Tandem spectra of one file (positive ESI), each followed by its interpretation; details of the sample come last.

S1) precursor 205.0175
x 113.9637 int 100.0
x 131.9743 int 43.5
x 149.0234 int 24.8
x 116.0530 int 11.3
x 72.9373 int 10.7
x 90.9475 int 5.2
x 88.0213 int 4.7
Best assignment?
Reads as inorganic or metal-containing ion. Retention 67 s.

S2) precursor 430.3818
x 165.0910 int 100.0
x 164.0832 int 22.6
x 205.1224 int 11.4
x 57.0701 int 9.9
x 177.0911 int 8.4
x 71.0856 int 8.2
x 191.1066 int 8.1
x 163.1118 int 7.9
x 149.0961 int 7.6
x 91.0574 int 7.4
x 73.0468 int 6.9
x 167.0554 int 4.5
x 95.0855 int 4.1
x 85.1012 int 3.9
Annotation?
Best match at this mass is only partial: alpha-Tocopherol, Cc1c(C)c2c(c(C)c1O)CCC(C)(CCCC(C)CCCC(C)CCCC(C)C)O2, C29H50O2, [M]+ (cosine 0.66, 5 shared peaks). No confident formula. By mass alone: 165.0910 C10H13O2+, 163.1118 C11H15O+, 149.0961 C10H13O+, 71.0856 C5H11+, 57.0701 C4H9+. Retention 117 s.

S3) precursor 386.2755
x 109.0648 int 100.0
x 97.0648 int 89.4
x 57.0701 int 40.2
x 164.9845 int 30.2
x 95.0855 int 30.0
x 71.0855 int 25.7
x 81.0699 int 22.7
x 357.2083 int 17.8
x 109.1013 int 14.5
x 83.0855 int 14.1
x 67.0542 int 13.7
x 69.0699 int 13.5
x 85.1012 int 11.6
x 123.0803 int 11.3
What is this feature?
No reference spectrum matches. No confident formula. By mass alone: 123.0803 C8H11O+, 109.1013 C8H13+, 109.0648 C7H9O+, 97.0648 C6H9O+, 95.0855 C7H11+, 85.1012 C6H13+, 83.0855 C6H11+, 81.0699 C6H9+, 71.0855 C5H11+, 69.0699 C5H9+, 67.0542 C5H7+, 57.0701 C4H9+. Retention 120 s.

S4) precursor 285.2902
x 130.1590 int 100.0 annotation C8H20N+
x 57.0701 int 83.4 annotation C4H9+
x 71.0856 int 43.4 annotation C5H11+
x 74.0964 int 20.8 annotation C4H12N+
x 85.1012 int 14.9 annotation C6H13+
x 285.2941 int 14.6
x 69.0699 int 13.8 annotation C5H9+
x 95.0855 int 11.2 annotation C7H11+
x 55.0545 int 8.8 annotation C4H7+
x 83.0855 int 8.4 annotation C6H11+
x 81.0699 int 7.8 annotation C6H9+
x 89.0596 int 7.3
x 88.0757 int 7.1 annotation C4H10NO+
x 67.0543 int 5.1 annotation C5H7+
What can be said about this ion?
Tentatively 1,1,3,3-Tetrabutylurea, CCCCN(CCCC)C(O)=[N+](CCCC)CCCC (C17H36N2O, [M+H]+). Retention 121 s.
Chance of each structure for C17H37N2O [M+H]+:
  1,1,3,3-Tetrabutylurea, CCCCN(CCCC)C(O)=[N+](CCCC)CCCC 66%
  not listed 34%

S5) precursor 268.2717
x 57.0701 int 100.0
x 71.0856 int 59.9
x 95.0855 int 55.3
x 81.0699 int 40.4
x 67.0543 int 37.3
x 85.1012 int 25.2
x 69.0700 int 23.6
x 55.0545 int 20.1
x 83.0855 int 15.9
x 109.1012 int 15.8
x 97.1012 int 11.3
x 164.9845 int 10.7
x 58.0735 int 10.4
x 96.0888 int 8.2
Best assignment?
Composition C18H35O+; not identified further. The selected precursor is its M+1 isotope peak. Retention 122 s.

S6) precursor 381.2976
x 95.0855 int 100.0 annotation C7H11+
x 81.0699 int 87.6 annotation C6H9+
x 109.1013 int 59.2 annotation C8H13+
x 107.0855 int 46.0 annotation C8H11+
x 147.1170 int 44.7 annotation C11H15+
x 67.0543 int 44.6 annotation C5H7+
x 93.0699 int 44.2 annotation C7H9+
x 69.0699 int 43.4 annotation C5H9+
x 121.1010 int 42.6 annotation C9H13+
x 57.0701 int 41.7 annotation C4H9+
x 161.1327 int 35.8 annotation C12H17+
x 83.0854 int 35.6 annotation C6H11+
x 159.1169 int 34.2 annotation C12H15+
x 135.1167 int 31.5 annotation C10H15+
Best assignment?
Probably MG 18:0, C21H42O4, as [M+Na]+. This ion alone may not settle the call. Retention 122 s.

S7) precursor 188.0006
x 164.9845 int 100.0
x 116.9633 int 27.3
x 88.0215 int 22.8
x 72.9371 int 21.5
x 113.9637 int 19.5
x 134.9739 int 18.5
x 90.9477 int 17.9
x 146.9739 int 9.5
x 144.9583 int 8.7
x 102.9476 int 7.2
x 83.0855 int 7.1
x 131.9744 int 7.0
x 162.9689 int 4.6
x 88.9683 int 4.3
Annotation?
Reads as inorganic or metal-containing ion. Retention 123 s.

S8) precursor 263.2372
x 81.0699 int 100.0 annotation C6H9+
x 95.0855 int 90.8 annotation C7H11+
x 67.0543 int 68.4 annotation C5H7+
x 109.1012 int 51.3 annotation C8H13+
x 93.0699 int 25.7 annotation C7H9+
x 121.1012 int 23.1 annotation C9H13+
x 133.1013 int 22.6 annotation C10H13+
x 107.0855 int 21.7 annotation C8H11+
x 119.0856 int 20.6 annotation C9H11+
x 123.1168 int 20.3 annotation C9H15+
x 69.0699 int 19.4 annotation C5H9+
x 79.0542 int 18.1 annotation C6H7+
x 57.0701 int 17.7 annotation C4H9+
x 83.0854 int 17.5 annotation C6H11+
What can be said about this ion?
Composition C18H31O+; not identified further. Retention 123 s.

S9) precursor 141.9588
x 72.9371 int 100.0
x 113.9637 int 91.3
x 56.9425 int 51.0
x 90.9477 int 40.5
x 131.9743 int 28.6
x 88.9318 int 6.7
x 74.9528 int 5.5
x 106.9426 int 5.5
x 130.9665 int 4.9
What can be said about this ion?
Reads as inorganic or metal-containing ion. Retention 135 s.

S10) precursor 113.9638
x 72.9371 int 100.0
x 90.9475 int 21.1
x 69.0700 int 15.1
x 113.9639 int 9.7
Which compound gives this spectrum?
Reads as iron adduct ion (FeC2H4NO+). Retention 140 s.

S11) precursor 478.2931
x 86.0964 int 100.0 annotation C5H12N+
x 163.0154 int 39.8 annotation C5H8O4P+
x 81.0699 int 35.7 annotation C6H9+
x 95.0855 int 31.2 annotation C7H11+
x 124.9998 int 30.2 annotation C2H6O4P+
x 67.0543 int 27.0 annotation C5H7+
x 69.0700 int 21.1 annotation C5H9+
x 83.0855 int 15.5 annotation C6H11+
x 71.0730 int 14.9
x 109.1012 int 14.6 annotation C8H13+
x 55.0545 int 11.8 annotation C4H7+
x 57.0701 int 11.7 annotation C4H9+
x 337.2731 int 11.2 annotation C21H37O3+
x 184.0731 int 10.2 annotation C5H15NO4P+
Best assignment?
Best ion formula, uncertain: C23H45NO7P+. Class: Glycerophospholipids. Retention 145 s.

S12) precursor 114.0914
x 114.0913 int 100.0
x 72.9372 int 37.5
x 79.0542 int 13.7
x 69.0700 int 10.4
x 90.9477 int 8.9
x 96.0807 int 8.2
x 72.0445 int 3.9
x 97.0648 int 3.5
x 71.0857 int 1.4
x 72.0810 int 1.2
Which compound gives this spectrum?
Best ion formula, uncertain: C6H12NO+. Retention 157 s.

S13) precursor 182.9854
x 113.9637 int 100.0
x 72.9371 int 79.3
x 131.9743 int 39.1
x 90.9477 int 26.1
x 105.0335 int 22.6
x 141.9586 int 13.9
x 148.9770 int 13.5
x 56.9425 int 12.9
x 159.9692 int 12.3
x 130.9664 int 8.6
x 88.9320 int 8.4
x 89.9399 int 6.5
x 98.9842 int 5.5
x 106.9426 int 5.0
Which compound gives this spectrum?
Reads as inorganic or metal-containing ion. Retention 176 s.

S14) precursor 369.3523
x 85.0284 int 100.0
x 147.1169 int 48.9 annotation C11H15+
x 95.0855 int 41.1 annotation C7H11+
x 109.1012 int 38.7 annotation C8H13+
x 81.0699 int 35.1 annotation C6H9+
x 161.1326 int 33.5 annotation C12H17+
x 135.1169 int 27.1 annotation C10H15+
x 83.0856 int 20.3 annotation C6H11+
x 69.0700 int 19.0 annotation C5H9+
x 121.1012 int 17.0 annotation C9H13+
x 107.0856 int 15.3 annotation C8H11+
x 133.1013 int 15.3 annotation C10H13+
x 93.0700 int 13.6 annotation C7H9+
x 97.1013 int 13.5 annotation C7H13+
Best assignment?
Composition C27H45+; not identified further. Retention 193 s.
Chance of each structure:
  Cholestan-3-One, CC(C)CCCC(C)C1CCC2C3CCC4CC(=O)CCC4(C)C3CCC12C as [M+H-H2O]+ 18%
  5-beta-cholestan-3-beta,6-beta-diol, CC(C)CCCC(C)C1CCC2C3CC(O)C4CC(O)CCC4(C)C3CCC12C as [M+H-2H2O]+ 7%
  5beta-cholestane-3alpha,7alpha-diol, CC(C)CCCC(C)C1CCC2C3C(O)CC4CC(O)CCC4(C)C3CCC12C as [M+H-2H2O]+ 6%
  5alpha-Hydroxycholesterol, CC(C)CCCC(C)C1CCC2C3CCC4(O)CC(O)CCC4(C)C3CCC12C as [M+H-2H2O]+ 6%
  CC(C)CCCC(C)C1CCC2C3CCC4CC(O)CC(O)C4(C)C3CCC12C as [M+H-2H2O]+ 5%
  not listed 58%

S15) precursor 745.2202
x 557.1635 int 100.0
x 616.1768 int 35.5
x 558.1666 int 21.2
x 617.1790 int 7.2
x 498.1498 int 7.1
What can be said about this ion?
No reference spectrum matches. Ranked ion formulas (unconfirmed): C29H43N2NaO17P+ 0.13. Losses from the precursor: C5H7NO3 to 616.1768. Retention 197 s.

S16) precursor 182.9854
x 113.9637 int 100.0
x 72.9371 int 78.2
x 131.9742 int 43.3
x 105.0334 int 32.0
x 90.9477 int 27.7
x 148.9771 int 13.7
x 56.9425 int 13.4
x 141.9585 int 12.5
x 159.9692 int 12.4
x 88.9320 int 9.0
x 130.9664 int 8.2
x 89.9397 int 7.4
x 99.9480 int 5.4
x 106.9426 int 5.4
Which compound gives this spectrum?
Reads as inorganic or metal-containing ion. Retention 263 s.

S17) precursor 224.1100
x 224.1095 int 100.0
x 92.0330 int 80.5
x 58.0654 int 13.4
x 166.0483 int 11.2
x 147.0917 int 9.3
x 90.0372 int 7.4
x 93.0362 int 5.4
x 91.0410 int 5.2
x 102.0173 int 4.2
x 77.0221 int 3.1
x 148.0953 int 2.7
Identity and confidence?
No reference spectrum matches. No confident formula. By mass alone: 147.0917 C9H11N2+, 58.0654 C3H8N+. Retention 264 s.

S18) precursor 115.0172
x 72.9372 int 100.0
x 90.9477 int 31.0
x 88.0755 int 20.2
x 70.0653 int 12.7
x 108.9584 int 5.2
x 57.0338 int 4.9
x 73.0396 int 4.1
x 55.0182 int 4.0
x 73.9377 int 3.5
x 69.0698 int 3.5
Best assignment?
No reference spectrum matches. No confident formula. Retention 266 s.

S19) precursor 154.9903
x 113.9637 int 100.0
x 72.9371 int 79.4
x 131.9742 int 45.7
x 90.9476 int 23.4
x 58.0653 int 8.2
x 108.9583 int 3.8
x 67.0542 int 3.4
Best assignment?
Reads as inorganic or metal-containing ion. Retention 374 s.

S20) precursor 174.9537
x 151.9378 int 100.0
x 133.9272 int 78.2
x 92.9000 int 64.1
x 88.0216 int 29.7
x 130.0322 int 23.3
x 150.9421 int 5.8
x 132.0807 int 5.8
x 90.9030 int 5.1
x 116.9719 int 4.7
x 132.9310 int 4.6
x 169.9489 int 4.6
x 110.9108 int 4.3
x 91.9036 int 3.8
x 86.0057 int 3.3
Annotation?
Reads as inorganic or metal-containing ion. Retention 491 s.

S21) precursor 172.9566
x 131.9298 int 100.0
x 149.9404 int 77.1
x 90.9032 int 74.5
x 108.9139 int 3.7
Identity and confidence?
Reads as inorganic or metal-containing ion. Retention 494 s.

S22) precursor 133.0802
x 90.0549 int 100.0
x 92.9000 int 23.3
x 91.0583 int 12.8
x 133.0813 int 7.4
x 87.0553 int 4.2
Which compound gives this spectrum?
Ion C4H10N3O2+, likely [M+H]+ of C4H9N3O2; structure open. Class: Carboxylic acids and derivatives. The selected precursor is its M+1 isotope peak. Retention 511 s.

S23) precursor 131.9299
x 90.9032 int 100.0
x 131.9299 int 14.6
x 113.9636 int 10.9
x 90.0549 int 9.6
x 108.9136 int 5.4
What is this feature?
Reads as inorganic or metal-containing ion. Retention 523 s.

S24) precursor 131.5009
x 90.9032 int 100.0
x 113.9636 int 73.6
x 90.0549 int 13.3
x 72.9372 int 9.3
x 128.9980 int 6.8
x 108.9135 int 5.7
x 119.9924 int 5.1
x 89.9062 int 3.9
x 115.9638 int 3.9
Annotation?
Reads as inorganic or metal-containing ion. Retention 526 s.

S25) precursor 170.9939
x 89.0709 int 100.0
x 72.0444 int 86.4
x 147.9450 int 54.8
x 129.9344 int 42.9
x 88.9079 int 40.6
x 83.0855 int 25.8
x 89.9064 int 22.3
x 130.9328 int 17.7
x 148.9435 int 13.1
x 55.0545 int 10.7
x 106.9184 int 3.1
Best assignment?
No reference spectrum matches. No confident formula. Retention 526 s.

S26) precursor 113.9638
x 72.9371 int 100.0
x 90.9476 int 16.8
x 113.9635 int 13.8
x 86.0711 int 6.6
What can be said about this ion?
Reads as inorganic or metal-containing ion. Retention 538 s.

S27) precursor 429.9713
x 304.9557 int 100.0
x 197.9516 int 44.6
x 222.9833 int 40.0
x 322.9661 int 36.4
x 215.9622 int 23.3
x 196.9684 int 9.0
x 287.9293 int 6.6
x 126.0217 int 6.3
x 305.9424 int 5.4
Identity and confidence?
Reads as inorganic or metal-containing ion. Retention 542 s.

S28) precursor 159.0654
x 57.0337 int 100.0 annotation C3H5O+
x 113.9639 int 37.9
x 159.0657 int 25.2 annotation C7H11O4+ precursor
x 72.0445 int 17.1
x 81.0336 int 13.5 annotation C5H5O+ (loss of C2H6O3)
x 72.9372 int 10.8
x 61.0286 int 10.5 annotation C2H5O2+ (loss of C5H6O2)
x 85.0283 int 5.6 annotation C4H5O2+ (loss of C3H6O2)
x 99.0442 int 4.4 annotation C5H7O2+ (loss of C2H4O2)
x 117.9596 int 4.3
x 114.0554 int 4.3
x 109.0284 int 3.9
x 131.9745 int 3.5
x 98.9839 int 3.3
What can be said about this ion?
Ion C7H11O4+, likely [M+H]+ of C7H10O4; structure open. A better scan would help confirm this. Retention 601 s.
Chance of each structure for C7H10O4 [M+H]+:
  2-acetyloxyprop-1-enyl acetate, CC(=O)OC=C(C)OC(C)=O 10%
  [(E)-3-acetyloxyprop-2-enyl] acetate, CC(=O)OC=CCOC(C)=O 4%
  not listed 86%

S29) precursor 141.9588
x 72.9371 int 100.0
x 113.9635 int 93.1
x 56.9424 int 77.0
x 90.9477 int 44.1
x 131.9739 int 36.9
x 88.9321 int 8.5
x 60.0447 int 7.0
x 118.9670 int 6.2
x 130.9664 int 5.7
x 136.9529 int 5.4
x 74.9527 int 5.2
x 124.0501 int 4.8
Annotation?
Reads as inorganic or metal-containing ion. Retention 619 s.

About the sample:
Sample origin: Mus musculus
Preparation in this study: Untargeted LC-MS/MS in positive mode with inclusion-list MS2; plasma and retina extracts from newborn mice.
Sample: method: positive mode LC-MS/MS
Data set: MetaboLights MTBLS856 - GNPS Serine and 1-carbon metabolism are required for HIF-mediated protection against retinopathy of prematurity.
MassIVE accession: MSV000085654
